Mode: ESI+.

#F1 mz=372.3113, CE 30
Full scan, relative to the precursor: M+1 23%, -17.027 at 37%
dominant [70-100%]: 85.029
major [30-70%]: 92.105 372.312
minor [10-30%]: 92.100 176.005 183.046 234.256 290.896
Best ion formula, uncertain: C21H42NO4+. RT = 1.0 min

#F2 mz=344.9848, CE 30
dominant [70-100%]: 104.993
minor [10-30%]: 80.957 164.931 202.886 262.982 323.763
Likely inorganic or metal-containing ion. A better scan would help confirm this. Confidence 0.78. The spectrum may be mixed. RT = 0.5 min

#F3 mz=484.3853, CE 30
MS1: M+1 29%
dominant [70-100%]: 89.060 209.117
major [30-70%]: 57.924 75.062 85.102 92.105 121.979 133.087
Best ion formula, uncertain: C24H54NO8+. Confidence 0.57. RT = 1.1 min.
Chance of each structure for C24H50O8 [M+NH4]+: CCCCCCCCCCOCCOCCOCCOCCOCCOCCOCCO 0.46; none of these 0.54
Assigned peaks: 85.102 = C6H13+; 89.060 = C4H9O2+; 133.087 = C6H13O3+; 209.117 = C12H17O3+

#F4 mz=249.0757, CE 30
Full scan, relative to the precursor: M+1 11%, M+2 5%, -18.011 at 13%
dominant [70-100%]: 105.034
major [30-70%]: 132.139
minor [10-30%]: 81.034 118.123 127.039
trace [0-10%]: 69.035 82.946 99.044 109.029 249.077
Best ion formula, uncertain: C13H13O5+. Confidence 0.78. RT = 0.4 min.
Assigned peaks: 69.035 = C4H5O+; 81.034 = C5H5O+; 99.044 = C5H7O2+; 105.034 = C7H5O+; 109.029 = C6H5O2+; 127.039 = C6H7O3+; 249.077 = precursor

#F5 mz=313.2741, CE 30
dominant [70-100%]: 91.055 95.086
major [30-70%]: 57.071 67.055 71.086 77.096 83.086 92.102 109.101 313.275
Probably MG 16:0, C19H38O4, as [M+H-H2O]+. Confidence 0.73. The spectrum may be mixed. RT = 0.6 min.
Assigned peaks: 57.071 = C4H9+; 67.055 = C5H7+; 71.086 = C5H11+; 83.086 = C6H11+; 91.055 = C7H7+; 95.086 = C7H11+; 109.101 = C8H13+; 313.275 = precursor

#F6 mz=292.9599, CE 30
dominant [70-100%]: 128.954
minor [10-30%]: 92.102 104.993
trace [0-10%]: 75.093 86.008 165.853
Likely inorganic or metal-containing ion. Confidence 0.80. The spectrum may be mixed. RT = 0.6 min

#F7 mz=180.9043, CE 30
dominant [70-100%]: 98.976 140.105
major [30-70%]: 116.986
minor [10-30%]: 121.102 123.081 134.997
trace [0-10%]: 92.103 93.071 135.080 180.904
Not annotated. The spectrum may be mixed. RT = 0.7 min

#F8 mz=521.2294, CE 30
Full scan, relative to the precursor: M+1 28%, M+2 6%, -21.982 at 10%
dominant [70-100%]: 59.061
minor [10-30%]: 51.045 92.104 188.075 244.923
By mass alone: 59.061 C2H7N2+. Formula candidates: C24H38N2NaO7S+ (score 0.14, explains 53%). RT = 0.6 min

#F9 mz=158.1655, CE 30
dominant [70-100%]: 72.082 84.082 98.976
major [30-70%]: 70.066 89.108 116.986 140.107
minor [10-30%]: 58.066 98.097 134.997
C8H20N3+; most likely C8H19N3 as [M+H]+. No structure assigned. Confidence 0.91. The spectrum may be mixed. RT = 0.6 min.
Chance of each structure for C8H19N3 [M+H]+: N'-[3-(aziridin-1-yl)propyl]propane-1,3-diamine, NCCCNCCCN1CC1 0.20; NCC=CCNCCCCN (in silico) 0.12; none of these 0.68
Assigned peaks: 58.066 = C3H8N+; 70.066 = C4H8N+; 72.082 = C4H10N+; 84.082 = C5H10N+; 89.108 = C4H13N2+; 98.097 = C6H12N+

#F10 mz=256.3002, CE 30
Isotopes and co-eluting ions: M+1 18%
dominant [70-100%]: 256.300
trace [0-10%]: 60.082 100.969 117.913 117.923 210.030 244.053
Tentatively Trimethyltetradecylammonium, CCCCCCCCCCCCCC[N+](C)(C)C or a related isomer (C17H38N, [M]+). RT = 1.2 min

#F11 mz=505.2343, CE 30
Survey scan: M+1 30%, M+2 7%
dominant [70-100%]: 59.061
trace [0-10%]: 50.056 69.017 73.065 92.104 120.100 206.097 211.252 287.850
By mass alone: 59.061 C2H7N2+. Formula candidates: C29H33N2O6+ (score 0.24, explains 50%). RT = 1.1 min

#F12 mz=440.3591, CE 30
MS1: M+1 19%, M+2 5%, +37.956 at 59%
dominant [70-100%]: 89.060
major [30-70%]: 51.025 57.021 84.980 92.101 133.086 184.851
The ion is C22H50NO7+. Likely class: Organooxygen compounds. A better scan would help confirm this. Confidence 0.97. RT = 1.1 min.
Assigned peaks: 89.060 = C4H9O2+; 133.086 = C6H13O3+

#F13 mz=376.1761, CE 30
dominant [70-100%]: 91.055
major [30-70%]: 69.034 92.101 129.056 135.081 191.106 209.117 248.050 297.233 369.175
The ion is C20H26NO6+. A better scan would help confirm this. The spectrum may be mixed. RT = 1.1 min

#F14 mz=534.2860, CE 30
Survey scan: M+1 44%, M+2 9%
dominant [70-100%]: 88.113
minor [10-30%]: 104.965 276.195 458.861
Best ion formula, uncertain: C27H45NNaO6S+. Confidence 0.54. RT = 1.0 min.
Assigned peaks: 88.113 = C5H14N+; 104.965 = C2HO3S+; 276.195 = C15H27NNaO2+

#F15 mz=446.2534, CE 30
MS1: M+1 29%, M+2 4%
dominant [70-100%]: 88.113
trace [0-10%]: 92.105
By mass alone: 88.113 C5H14N+. Formula candidates: C25H36NO6+ (score 0.67, explains 74%). RT = 0.4 min

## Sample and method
Organism: Homo sapiens
MS platform: Thermo Q Exactive Orbitrap
Strain: A375
Material: melanoma cells
Method: positive ion mode, C18 reversed phase
Extract: methanol
Sample: chromatography: Reversed phase; Phenomenex Kinetex C18 (30 x 2.1mm,1.7 um)
Title: Ranolazine induced metabolic rewiring improves melanoma responses to targeted therapy and immunotherapy - lipidomics
